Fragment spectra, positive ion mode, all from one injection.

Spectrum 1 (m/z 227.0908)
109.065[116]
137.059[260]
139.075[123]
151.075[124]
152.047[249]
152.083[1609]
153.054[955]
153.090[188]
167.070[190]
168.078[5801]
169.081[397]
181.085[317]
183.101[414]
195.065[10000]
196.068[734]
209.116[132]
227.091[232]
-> [M+H]+ of C11H14O5, probably Methyl 3,4,5-trimethoxybenzoate, COC(=O)c1cc(OC)c(OC)c(OC)c1. (p = 0.73). Retention time: 10.0 min.
Peak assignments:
152.083 C9H12O2+•
153.054 C8H9O3+ (loss of C3H6O2)
168.078 C9H12O3+•
183.101 C10H15O3+ (loss of CO2)
195.065 C10H11O4+ (loss of CH4O)
227.091 C11H15O5+ precursor
Structure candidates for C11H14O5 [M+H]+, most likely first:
Methyl 3,4,5-trimethoxybenzoate, COC(=O)c1cc(OC)c(OC)c(OC)c1 (73%)
COC=C1C=C(OC)C(OC)=C1C(=O)OC (5%)
something else (22%)

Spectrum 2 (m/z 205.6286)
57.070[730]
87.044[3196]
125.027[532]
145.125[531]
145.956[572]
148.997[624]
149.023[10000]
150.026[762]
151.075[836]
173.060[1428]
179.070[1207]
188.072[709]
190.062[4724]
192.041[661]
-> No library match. No formula scored well. Retention time: 10.0 min.

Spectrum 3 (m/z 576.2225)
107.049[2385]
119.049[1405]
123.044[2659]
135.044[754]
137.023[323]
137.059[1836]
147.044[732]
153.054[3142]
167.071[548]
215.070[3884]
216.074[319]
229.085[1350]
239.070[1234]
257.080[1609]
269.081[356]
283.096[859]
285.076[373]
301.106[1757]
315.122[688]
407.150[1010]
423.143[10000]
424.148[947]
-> Best ion formula, uncertain: C32H34NO9+. (p = 0.51). Retention time: 10.1 min.
Peak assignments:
107.049 C7H7O+
119.049 C8H7O+
123.044 C7H7O2+
135.044 C8H7O2+
137.059 C8H9O2+
147.044 C9H7O2+
153.054 C8H9O3+
167.071 C9H11O3+
215.070 C13H11O3+
229.085 C14H13O3+
239.070 C15H11O3+
257.080 C15H13O4+
283.096 C17H15O4+
301.106 C17H17O5+
315.122 C18H19O5+
407.150 C24H23O6+
423.143 C24H23O7+

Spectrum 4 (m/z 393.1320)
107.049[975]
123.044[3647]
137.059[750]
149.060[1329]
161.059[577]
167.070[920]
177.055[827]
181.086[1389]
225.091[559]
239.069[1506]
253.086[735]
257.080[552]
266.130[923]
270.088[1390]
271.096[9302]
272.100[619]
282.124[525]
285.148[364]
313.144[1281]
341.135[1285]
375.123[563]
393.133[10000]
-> Best ion formula, uncertain: C23H21O6+. (p = 0.63). Retention time: 10.1 min.
Peak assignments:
107.049 C7H7O+
123.044 C7H7O2+
137.059 C8H9O2+
149.060 C9H9O2+
161.059 C10H9O2+
167.070 C9H11O3+
177.055 C10H9O3+
181.086 C10H13O3+
225.091 C15H13O2+
239.069 C15H11O3+
253.086 C16H13O3+
257.080 C15H13O4+
270.088 C16H14O4+•
271.096 C16H15O4+
375.123 C23H19O5+ (loss of H2O)
393.133 C23H21O6+ precursor

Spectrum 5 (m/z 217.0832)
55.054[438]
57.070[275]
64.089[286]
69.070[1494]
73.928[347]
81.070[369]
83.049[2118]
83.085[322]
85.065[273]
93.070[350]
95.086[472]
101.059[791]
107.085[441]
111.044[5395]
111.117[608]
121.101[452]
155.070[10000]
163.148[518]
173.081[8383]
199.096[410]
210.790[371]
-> Tentatively Methoxyeugenol, C=CCc1cc(OC)c(O)c(OC)c1 (C11H14O3, [M+Na]+). Another ion of the same compound would help confirm this. (p = 0.51). Retention time: 10.1 min.
Peak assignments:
55.054 C4H7+
69.070 C5H9+
83.049 C5H7O+
95.086 C7H11+
101.059 C5H9O2+
107.085 C8H11+
111.044 C6H7O2+
121.101 C9H13+ (loss of C2HNaO3)
155.070 C8H11O3+ (loss of C3H3Na)

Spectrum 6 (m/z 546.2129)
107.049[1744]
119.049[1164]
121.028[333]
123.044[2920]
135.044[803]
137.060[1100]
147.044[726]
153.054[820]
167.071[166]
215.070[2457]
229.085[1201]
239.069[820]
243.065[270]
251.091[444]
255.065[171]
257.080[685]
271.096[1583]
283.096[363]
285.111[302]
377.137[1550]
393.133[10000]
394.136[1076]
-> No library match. Ranked ion formulas (unconfirmed): C31H32NO8+ 0.14. Retention time: 10.1 min.

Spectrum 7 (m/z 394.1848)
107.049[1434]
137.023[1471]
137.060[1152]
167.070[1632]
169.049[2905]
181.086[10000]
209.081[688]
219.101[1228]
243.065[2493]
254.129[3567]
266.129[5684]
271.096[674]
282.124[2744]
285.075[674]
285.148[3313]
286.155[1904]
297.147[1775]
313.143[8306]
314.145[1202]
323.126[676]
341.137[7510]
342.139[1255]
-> Best ion formula, uncertain: C20H28NO7+. (p = 0.84). Retention time: 10.0 min.
Peak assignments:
107.049 C7H7O+
137.023 C7H5O3+
137.060 C8H9O2+
167.070 C9H11O3+
169.049 C8H9O4+
181.086 C10H13O3+
209.081 C11H13O4+
219.101 C13H15O3+
254.129 C17H18O2+•
266.129 C18H18O2+•
282.124 C18H18O3+•
285.148 C18H21O3+
286.155 C18H22O3+•
297.147 C19H21O3+ (loss of CH7NO4)
313.143 C19H21O4+ (loss of CH7NO3)
323.126 C20H19O4+ (loss of H9NO3)
341.137 C20H21O5+ (loss of 2 H2O + NH3)

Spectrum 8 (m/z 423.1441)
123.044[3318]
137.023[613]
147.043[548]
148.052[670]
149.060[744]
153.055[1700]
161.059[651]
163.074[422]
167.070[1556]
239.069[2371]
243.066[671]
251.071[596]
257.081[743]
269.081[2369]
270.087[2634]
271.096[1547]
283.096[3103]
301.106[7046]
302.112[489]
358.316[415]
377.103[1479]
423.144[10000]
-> Best ion formula, uncertain: C24H23O7+. (p = 0.60). Retention time: 10.1 min.
Peak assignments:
123.044 C7H7O2+
137.023 C7H5O3+
147.043 C9H7O2+
149.060 C9H9O2+
153.055 C8H9O3+
161.059 C10H9O2+
163.074 C10H11O2+
167.070 C9H11O3+
239.069 C15H11O3+
243.066 C14H11O4+
251.071 C16H11O3+
257.081 C15H13O4+
269.081 C16H13O4+
270.087 C16H14O4+•
271.096 C16H15O4+
283.096 C17H15O4+
301.106 C17H17O5+
377.103 C22H17O6+ (loss of C2H6O)
423.144 C24H23O7+ precursor

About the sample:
Organisms in the study include: Aspergillaceae sp., Meruliaceae sp.
Acquired on: Q Exactive Plus
This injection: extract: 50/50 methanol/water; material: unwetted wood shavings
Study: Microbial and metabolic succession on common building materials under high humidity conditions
